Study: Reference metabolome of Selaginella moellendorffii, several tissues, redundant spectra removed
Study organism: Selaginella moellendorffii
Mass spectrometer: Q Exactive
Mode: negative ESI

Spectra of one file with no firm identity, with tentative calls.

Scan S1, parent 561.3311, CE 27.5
over 50% at m/z 279.233 [C18H31O2-] / 504.309 [C25H47NO7P- (loss of C2H3NO)].
20 to 50% at m/z 561.331 [C27H50N2O8P- precursor].
5 to 20% at m/z 78.959 [O3P-] / 250.752 / 271.140 / 408.330 / 490.506.
-> Ion formula probably C27H50N2O8P-. Estimated probability 0.50.
Ranked candidates for C27H51N2O8P [M-H]-: CCCCCC=CCC=CCCCCCCCC(=O)OCC(COP(=O)(O)OCCN(C)C)OC(=O)NC (in silico) (13%); none of these (87%)

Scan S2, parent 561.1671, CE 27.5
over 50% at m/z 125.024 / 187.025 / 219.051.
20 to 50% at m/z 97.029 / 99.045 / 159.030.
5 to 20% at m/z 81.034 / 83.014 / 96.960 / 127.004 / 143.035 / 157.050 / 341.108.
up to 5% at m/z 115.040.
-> Small ions: 127.004 C5H3O4-, 99.045 C5H7O2-, 97.029 C5H5O2-, 83.014 C4H3O2-, 81.034 C5H5O-.

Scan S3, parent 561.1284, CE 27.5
over 50% at m/z 153.056 [C8H9O3-] / 191.071 [C11H11O3-] / 225.059 [C11H13O3S-].
20 to 50% at m/z 102.986 [C3H3O2S-] / 387.112 [C17H23O8S-] / 517.137.
5 to 20% at m/z 59.014 [C2H3O2-] / 71.014 [C3H3O2-] / 89.024 [C3H5O3-] / 101.024 [C4H5O3-] / 113.025 [C5H5O3-] / 138.032 [C7H6O3-•] / 176.048 [C10H8O3-•].
up to 5% at m/z 70.996 [C3H3S-].
-> Ion C23H29O14S-, likely [M-H]- of C23H30O14S; structure open. Estimated probability 0.78.

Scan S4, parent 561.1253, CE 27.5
over 50% at m/z 295.061 [C17H11O5-].
5 to 20% at m/z 175.040 [C10H7O3-] / 201.019 / 251.071 [C16H11O3-] / 269.082 [C16H13O4-].
up to 5% at m/z 59.014 [C2H3O2-] / 61.988 / 93.034 [C6H5O-] / 96.960 / 119.050 [C8H7O-] / 149.024 [C8H5O3-].
-> Ion C26H25O14-, likely [M-H]- of C26H26O14; structure open. Estimated probability 0.84.

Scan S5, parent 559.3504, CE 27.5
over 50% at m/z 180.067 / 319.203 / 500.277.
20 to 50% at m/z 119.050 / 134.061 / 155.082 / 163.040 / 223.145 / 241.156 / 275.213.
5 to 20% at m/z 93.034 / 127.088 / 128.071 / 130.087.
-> Ranked ion formulas (unconfirmed): C30H47N4O6- (96% of fragment height). Neutral losses: C3H9N to 500.277. Small ions: 130.087 C6H12NO2-, 127.088 C6H11N2O-, 93.034 C6H5O-.

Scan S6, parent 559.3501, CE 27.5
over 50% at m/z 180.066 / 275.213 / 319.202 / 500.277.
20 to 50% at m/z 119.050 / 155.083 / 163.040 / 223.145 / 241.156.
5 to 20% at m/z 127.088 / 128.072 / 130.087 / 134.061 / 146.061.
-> Ranked ion formulas (unconfirmed): C30H47N4O6- (95% of fragment height). Neutral losses: C3H9N to 500.277. Small ions: 155.083 C7H11N2O2-, 128.072 C6H10NO2-, 127.088 C6H11N2O-.

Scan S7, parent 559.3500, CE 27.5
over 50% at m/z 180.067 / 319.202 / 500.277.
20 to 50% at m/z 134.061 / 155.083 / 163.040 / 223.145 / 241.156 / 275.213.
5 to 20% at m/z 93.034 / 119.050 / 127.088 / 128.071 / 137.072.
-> Neutral losses: C3H9N to 500.277. Small ions: 155.083 C7H11N2O2-, 137.072 C7H9N2O-, 127.088 C6H11N2O-.

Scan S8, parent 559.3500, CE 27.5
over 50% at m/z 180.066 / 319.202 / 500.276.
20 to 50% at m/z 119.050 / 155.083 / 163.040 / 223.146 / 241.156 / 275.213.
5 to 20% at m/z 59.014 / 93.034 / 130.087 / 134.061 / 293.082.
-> Neutral losses: C3H9N to 500.276. Small ions: 155.083 C7H11N2O2-, 130.087 C6H12NO2-, 93.034 C6H5O-, 59.014 C2H3O2-.
